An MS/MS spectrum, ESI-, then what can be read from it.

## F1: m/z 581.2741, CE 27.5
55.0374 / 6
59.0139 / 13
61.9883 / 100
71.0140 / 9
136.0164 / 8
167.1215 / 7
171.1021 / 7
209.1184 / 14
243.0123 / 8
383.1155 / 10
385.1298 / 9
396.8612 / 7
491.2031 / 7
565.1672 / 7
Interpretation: Small ions: 71.0140 C3H3O2-, 59.0139 C2H3O2-.

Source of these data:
Species named by the depositors: Cycas revoluta
MS platform: Q Exactive
Project: Reference metabolome of Cycas revoluta, several tissues, redundant spectra removed
